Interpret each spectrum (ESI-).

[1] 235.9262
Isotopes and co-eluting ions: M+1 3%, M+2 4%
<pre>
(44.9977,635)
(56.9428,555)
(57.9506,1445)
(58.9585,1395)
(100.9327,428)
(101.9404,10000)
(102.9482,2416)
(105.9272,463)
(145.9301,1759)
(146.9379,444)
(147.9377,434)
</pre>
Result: Reads as inorganic or metal-containing ion. (p = 0.80). Elutes at 97 s. CE 35.

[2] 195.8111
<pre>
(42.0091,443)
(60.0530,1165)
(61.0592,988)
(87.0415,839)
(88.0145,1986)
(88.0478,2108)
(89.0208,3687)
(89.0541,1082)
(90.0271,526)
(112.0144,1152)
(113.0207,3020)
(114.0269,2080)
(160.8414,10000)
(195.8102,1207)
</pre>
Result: Reads as inorganic or metal-containing ion. A better scan would help confirm this. (p = 0.78). Elutes at 92 s. CE 35.

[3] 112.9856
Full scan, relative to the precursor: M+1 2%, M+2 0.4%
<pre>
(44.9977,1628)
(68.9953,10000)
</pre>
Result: [M-H]- of C2HF3O2; best candidate, uncertain: Trifluoroacetic acid, O=C(O)C(F)(F)F. Likely class: Carboxylic acids and derivatives. (p = 0.63). Elutes at 93 s. CE 35.
Peak assignments: 68.9953: CF3- loss of CO2
Ranked candidates for C2HF3O2 [M-H]-: Trifluoroacetic acid, O=C(O)C(F)(F)F (63%); none of these (37%)

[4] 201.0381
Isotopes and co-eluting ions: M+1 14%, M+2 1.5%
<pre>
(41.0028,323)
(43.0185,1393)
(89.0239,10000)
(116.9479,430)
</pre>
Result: Best ion formula, uncertain: C6H10NaO6-. This ion alone may not settle the call. (p = 0.88). Elutes at 94 s. CE 35.
Peak assignments: 89.0239: C3H5O3-; 43.0185: C2H3O-

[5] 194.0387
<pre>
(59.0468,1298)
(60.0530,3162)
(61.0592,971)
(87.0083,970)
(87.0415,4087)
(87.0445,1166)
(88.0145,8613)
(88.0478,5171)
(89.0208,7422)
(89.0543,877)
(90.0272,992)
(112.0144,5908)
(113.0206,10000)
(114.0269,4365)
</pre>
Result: Reads as magnesium adduct ion (MgC3H10N2O6-). (p = 0.55). Elutes at 98 s. CE 35.

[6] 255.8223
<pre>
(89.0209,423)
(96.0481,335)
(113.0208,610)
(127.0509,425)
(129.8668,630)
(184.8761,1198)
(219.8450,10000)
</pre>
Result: Reads as inorganic or metal-containing ion. A better scan would help confirm this. (p = 0.78). Elutes at 93 s. CE 35.

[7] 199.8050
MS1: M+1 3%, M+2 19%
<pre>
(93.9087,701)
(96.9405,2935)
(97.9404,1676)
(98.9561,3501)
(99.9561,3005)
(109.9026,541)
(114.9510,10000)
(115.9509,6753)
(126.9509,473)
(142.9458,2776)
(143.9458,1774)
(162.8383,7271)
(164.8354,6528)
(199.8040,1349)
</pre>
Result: Reads as inorganic or metal-containing ion. (p = 0.80). Elutes at 103 s. CE 35.

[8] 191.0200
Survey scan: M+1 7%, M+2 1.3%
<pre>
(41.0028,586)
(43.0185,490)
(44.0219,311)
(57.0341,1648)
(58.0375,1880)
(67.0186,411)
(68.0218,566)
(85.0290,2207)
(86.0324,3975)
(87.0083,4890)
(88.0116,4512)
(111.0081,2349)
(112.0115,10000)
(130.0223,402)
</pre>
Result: Ion formula C6H7O7-; adduct and structure open. Much of the strong signal is not assigned to this ion. Elutes at 96 s. CE 35.

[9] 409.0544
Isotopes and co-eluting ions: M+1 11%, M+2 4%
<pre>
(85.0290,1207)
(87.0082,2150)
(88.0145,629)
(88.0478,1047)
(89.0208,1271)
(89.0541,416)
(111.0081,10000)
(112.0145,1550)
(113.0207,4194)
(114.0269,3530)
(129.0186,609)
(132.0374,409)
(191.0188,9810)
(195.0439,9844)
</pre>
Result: No confident match or formula. Elutes at 98 s. CE 35.

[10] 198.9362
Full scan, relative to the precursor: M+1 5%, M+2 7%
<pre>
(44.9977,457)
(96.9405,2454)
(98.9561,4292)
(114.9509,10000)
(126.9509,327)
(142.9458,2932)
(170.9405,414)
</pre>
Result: Reads as inorganic or metal-containing ion. (p = 0.80). Elutes at 98 s. CE 35.

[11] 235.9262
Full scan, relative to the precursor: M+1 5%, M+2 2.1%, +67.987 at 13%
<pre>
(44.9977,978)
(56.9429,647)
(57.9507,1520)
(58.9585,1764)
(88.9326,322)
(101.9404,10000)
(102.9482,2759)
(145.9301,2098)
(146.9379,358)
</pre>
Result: Reads as inorganic or metal-containing ion. (p = 0.80). Elutes at 101 s. CE 35.

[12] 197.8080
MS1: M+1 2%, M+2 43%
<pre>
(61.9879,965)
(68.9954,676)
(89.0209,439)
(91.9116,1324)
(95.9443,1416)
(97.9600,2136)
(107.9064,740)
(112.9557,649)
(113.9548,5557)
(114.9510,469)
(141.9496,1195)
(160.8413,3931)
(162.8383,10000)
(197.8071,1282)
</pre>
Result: Reads as inorganic or metal-containing ion. (p = 0.80). Elutes at 101 s. CE 35.

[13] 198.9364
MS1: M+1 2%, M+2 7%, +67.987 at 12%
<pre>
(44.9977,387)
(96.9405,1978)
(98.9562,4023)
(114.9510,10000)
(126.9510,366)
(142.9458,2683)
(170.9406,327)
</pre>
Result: Reads as inorganic or metal-containing ion. (p = 0.80). Elutes at 104 s. CE 35.

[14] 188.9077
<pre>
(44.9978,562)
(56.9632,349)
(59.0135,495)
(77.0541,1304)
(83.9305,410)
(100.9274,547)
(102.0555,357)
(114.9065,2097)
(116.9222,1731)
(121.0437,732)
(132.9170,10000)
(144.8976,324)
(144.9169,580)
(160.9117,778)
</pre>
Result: Reads as inorganic or metal-containing ion. (p = 0.80). Elutes at 103 s. CE 35.

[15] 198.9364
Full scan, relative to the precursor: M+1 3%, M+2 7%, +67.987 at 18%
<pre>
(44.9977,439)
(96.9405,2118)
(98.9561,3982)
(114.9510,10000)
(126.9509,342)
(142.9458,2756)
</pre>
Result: Reads as inorganic or metal-containing ion. (p = 0.80). Elutes at 101 s. CE 35.

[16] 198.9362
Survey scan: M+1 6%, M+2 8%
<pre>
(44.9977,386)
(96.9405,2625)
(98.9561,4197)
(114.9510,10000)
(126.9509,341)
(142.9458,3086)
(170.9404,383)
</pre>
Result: Reads as inorganic or metal-containing ion. (p = 0.80). Elutes at 95 s. CE 35.

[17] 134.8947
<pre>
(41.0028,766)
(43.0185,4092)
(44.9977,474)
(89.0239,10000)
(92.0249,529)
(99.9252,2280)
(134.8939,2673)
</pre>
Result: Not annotated. Elutes at 96 s. CE 35.

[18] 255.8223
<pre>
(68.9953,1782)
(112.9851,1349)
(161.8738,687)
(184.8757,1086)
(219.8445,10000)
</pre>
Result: Reads as inorganic or metal-containing ion. (p = 0.65). Elutes at 103 s. CE 35.

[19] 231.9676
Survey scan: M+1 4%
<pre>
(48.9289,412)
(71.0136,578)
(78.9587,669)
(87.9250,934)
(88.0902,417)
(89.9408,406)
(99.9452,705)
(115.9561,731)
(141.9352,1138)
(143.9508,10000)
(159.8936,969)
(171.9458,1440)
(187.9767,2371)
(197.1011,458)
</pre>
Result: Reads as inorganic or metal-containing ion. (p = 0.80). Elutes at 94 s. CE 35.

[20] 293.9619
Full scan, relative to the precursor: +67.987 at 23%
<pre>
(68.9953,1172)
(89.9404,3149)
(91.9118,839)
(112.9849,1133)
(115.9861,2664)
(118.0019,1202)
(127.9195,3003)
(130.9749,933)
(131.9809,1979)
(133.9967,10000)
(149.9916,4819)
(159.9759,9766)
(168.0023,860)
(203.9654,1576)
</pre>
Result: Reads as inorganic or metal-containing ion. (p = 0.80). Elutes at 103 s. CE 35.

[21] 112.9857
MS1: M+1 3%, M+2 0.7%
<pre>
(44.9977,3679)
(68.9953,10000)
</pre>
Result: [M-H]- of C2HF3O2, probably Trifluoroacetic acid, O=C(O)C(F)(F)F. Likely class: Carboxylic acids and derivatives. (p = 0.81). Elutes at 96 s. CE 35.
Peak assignments: 68.9953: CF3- loss of CO2
Ranked candidates for C2HF3O2 [M-H]-: Trifluoroacetic acid, O=C(O)C(F)(F)F (81%); none of these (19%)

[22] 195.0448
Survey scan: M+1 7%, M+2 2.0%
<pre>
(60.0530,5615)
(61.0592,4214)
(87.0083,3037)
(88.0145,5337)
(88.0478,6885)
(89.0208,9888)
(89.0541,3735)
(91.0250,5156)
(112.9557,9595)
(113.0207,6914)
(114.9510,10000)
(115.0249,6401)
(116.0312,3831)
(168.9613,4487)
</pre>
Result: Unassigned. Elutes at 96 s. CE 35.

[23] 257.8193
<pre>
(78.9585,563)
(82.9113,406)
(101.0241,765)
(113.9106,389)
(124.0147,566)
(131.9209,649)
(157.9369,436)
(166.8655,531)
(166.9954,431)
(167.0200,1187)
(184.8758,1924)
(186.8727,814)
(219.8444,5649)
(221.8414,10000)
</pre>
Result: Reads as inorganic or metal-containing ion. (p = 0.80). Elutes at 93 s. CE 35.

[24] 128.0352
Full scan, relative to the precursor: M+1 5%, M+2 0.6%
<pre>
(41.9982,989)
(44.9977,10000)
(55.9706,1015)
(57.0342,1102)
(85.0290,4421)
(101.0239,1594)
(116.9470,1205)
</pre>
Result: Ion formula C5H6NO3-; adduct and structure open. Likely class: Carboxylic acids and derivatives. A better scan would help confirm this. (p = 0.98). Elutes at 101 s. CE 35.
Peak assignments: 101.0239: C4H5O3- loss of HCN; 85.0290: C4H5O2- loss of HNCO; 57.0342: C3H5O- loss of C2HNO2; 44.9977: CHO2- loss of C4H5NO; 41.9982: CNO- loss of C4H6O2

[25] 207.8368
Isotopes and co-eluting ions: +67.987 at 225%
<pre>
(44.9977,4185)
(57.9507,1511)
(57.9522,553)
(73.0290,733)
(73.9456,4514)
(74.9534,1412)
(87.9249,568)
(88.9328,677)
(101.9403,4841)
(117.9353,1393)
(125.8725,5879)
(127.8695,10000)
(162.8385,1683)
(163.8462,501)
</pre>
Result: Reads as inorganic or metal-containing ion. (p = 0.80). Elutes at 104 s. CE 35.

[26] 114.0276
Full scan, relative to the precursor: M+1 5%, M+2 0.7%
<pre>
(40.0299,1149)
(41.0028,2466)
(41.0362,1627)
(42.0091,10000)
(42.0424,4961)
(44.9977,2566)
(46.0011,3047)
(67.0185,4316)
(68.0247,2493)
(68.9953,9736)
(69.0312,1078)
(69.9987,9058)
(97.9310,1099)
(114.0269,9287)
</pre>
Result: Unassigned. Elutes at 95 s. CE 35.

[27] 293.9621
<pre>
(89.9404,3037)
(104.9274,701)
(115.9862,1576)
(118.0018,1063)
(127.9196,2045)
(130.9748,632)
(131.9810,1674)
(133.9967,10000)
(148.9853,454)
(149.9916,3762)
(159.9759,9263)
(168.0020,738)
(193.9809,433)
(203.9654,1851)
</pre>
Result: Reads as inorganic or metal-containing ion. (p = 0.80). Elutes at 98 s. CE 35.

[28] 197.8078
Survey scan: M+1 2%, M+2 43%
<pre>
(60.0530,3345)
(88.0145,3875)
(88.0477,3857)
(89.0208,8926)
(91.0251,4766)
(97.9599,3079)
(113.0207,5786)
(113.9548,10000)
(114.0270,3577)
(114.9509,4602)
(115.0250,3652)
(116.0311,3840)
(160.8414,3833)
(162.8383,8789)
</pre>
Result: Reads as inorganic or metal-containing ion. A better scan would help confirm this. (p = 0.78). Elutes at 94 s. CE 35.

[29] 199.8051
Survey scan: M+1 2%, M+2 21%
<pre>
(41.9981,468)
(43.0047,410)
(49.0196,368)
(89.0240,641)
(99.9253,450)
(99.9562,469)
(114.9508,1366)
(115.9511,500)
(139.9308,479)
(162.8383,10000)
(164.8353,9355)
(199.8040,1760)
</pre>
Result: Reads as inorganic or metal-containing ion. A better scan would help confirm this. (p = 0.78). Elutes at 92 s. CE 35.

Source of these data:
Organism or sample type: Homo sapiens
Mass spectrometer: Thermo Orbitrap Fusion Lumos Tribrid
Material: bone marrow serum
Clinical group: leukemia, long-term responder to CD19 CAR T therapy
Treatment: CD19 CAR T cell therapy
Method: reversed-phase negative
Time: day 28 after CAR T infusion
This injection: sample source: Bone marrow serum
Data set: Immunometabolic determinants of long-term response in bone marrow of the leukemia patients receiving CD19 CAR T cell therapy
